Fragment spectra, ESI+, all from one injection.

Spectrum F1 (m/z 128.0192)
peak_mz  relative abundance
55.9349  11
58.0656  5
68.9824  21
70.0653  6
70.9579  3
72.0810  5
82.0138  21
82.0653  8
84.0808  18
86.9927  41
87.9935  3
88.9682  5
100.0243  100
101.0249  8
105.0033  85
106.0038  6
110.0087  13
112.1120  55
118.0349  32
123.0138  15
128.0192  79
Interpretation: Reads as magnesium adduct ion (MgC3H6NO3+). Estimated probability 0.86. Retention time: 13 s.

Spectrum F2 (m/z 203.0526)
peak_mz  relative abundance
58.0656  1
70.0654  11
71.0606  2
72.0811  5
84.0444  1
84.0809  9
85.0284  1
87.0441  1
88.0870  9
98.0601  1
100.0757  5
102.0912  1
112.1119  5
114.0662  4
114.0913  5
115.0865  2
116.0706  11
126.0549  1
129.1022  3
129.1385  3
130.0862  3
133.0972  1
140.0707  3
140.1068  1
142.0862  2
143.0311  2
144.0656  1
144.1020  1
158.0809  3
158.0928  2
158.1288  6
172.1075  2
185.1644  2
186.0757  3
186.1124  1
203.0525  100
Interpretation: Mass differences fit C2H4O2 to 143.0311. Small ions: 126.0549 C6H8NO2+, 98.0601 C5H8NO+, 87.0441 C4H7O2+, 84.0444 C4H6NO+, 71.0606 C3H7N2+. No formula scored well. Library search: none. Retention time: 16 s.

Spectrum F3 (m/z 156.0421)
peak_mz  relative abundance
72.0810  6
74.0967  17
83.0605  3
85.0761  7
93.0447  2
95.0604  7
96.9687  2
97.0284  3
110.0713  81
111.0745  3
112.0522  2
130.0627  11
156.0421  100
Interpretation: Likely inorganic or metal-containing ion. A better scan would help confirm this. Estimated probability 0.78. Retention time: 14 s.

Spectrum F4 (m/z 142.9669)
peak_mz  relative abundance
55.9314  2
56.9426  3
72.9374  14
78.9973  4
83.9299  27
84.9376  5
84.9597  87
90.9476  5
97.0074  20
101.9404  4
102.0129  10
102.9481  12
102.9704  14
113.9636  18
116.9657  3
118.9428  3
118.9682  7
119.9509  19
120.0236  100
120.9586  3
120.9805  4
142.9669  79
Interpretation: Likely inorganic or metal-containing ion. Estimated probability 0.80. Retention time: 5 s.

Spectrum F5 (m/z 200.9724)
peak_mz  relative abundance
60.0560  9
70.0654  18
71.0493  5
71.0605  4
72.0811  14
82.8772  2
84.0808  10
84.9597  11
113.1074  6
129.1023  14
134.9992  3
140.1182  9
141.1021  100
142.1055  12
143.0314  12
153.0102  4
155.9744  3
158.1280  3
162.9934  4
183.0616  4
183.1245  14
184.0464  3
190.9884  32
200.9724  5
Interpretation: Best ion formula, uncertain: C7H2N2NaO2S+. This ion alone may not settle the call. Much of the strong signal is not assigned to this ion. Retention time: 14 s.

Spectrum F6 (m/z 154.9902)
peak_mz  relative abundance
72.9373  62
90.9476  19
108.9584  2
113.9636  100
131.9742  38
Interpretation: Likely inorganic or metal-containing ion. Estimated probability 0.80. Retention time: 4 s.

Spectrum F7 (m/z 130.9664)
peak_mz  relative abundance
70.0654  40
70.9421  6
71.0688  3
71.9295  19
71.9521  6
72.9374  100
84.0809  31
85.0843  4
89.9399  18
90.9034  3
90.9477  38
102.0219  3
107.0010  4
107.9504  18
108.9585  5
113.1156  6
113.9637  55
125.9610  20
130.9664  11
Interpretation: Reads as iron adduct ion (FeC2H5NO2+). Estimated probability 0.97. Retention time: 13 s.

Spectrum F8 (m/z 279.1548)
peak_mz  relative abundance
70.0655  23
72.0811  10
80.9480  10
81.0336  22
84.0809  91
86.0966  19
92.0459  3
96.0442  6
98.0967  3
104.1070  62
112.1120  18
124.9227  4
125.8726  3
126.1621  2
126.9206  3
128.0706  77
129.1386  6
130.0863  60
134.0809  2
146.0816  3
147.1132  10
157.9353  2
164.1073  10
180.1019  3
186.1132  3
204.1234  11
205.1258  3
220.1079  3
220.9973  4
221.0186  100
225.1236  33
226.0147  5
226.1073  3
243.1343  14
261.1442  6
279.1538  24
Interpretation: Ion C11H23N2O6+, likely [M+H]+ of C11H22N2O6; structure open. Likely class: Carboxylic acids and derivatives. A better scan would help confirm this. Estimated probability 0.93. Retention time: 15 s.
Fragment ions: 279.1538: C11H23N2O6+ (precursor) | 261.1442: C11H21N2O5+ (H2O lost) | 243.1343: C11H19N2O4+ (2 H2O lost) | 225.1236: C11H17N2O3+ (3 H2O lost) | 204.1234: C9H18NO4+ (C2H5NO2 lost) | 164.1073: C10H14NO+ | 147.1132: C6H15N2O2+ | 130.0863: C6H12NO2+ | 129.1386: C7H17N2+ | 128.0706: C6H10NO2+ | 112.1120: C7H14N+ | 104.1070: C5H14NO+ | 96.0442: C5H6NO+ | 86.0966: C5H12N+ | 84.0809: C5H10N+ | 81.0336: C5H5O+ | 72.0811: C4H10N+ | 70.0655: C4H8N+
Candidates for C11H22N2O6 [M+H]+, with the chance of each: 36% NC(CCCCNCC(=O)C(O)C(O)CO)C(=O)O | 21% NC(CCCCNCC1(O)OCC(O)C1O)C(=O)O | 43% other

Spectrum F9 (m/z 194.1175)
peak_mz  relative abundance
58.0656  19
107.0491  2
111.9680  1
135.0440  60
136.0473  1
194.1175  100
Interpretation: Tentatively (4-carboxyphenyl)methyl-trimethylazanium, C[N+](C)(C)Cc1ccc(C(=O)O)cc1 (C11H16NO2, [M]+). Estimated probability 0.58. Retention time: 4 s.
Fragment ions: 194.1175: C11H16NO2+ (precursor) | 135.0440: C8H7O2+ (C3H9N lost) | 58.0656: C3H8N+
Candidates for C11H16NO2 [M]+, with the chance of each: 58% (4-carboxyphenyl)methyl-trimethylazanium, C[N+](C)(C)Cc1ccc(C(=O)O)cc1 | 6% (3-carboxyphenyl)methyl-trimethylazanium, C[N+](C)(C)Cc1cccc(C(=O)O)c1 | 36% other

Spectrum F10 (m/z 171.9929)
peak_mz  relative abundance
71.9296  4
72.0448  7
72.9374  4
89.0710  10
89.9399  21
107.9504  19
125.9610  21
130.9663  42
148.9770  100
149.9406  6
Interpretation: Likely inorganic or metal-containing ion. Estimated probability 0.80. Retention time: 6 s.

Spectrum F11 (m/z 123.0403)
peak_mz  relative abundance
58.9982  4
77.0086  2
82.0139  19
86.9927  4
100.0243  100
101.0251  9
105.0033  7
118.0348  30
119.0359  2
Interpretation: Reads as magnesium adduct ion (MgC4H7N2O+). Estimated probability 0.89. Retention time: 13 s.

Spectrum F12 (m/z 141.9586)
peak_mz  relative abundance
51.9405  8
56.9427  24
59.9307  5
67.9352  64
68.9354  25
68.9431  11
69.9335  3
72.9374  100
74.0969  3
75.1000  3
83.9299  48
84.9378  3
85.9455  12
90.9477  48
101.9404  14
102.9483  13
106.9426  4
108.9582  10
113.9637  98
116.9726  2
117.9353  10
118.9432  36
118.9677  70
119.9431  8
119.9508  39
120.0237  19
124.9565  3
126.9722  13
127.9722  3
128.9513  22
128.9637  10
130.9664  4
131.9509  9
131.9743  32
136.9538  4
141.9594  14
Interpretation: Likely inorganic or metal-containing ion. Estimated probability 0.80. Retention time: 3 s.

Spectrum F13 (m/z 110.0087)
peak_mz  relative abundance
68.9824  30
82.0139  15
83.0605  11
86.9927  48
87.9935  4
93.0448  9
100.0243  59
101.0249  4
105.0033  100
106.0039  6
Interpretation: Reads as magnesium adduct ion (MgC3H4NO2+). Estimated probability 0.96. Retention time: 13 s.

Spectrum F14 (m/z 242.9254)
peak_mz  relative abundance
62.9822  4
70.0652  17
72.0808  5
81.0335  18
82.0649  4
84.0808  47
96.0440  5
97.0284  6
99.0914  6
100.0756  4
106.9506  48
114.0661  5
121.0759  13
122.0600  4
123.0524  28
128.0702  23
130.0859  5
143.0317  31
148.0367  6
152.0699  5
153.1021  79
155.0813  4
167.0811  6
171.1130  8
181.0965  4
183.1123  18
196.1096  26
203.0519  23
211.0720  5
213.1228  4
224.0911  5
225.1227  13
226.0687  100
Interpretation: Reads as salt cluster ion (C3HO4F3Na2K+). A better scan would help confirm this. Estimated probability 0.91. Retention time: 16 s.

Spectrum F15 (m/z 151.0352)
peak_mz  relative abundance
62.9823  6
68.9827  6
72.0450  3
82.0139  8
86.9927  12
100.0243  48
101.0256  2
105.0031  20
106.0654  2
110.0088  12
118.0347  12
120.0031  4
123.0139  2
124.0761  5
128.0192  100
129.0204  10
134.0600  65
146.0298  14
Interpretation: Reads as magnesium adduct ion (MgC5H7N2O2+). Estimated probability 0.65. Retention time: 14 s.

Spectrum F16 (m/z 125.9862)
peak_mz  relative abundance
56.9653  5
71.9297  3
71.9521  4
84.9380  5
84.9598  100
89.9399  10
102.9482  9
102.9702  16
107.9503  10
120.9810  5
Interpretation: Likely inorganic or metal-containing ion. Estimated probability 0.80. Retention time: 5 s.

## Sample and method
Sample origin: Rattus norvegicus
MS platform: Q Exactive
Sample metadata: material: cecum; setting: site MI; extract: 50% MeOH; method: C18 reverse phase, positive mode, Q Exactive
Project: CMI - SEED - Cecum Metabolomics
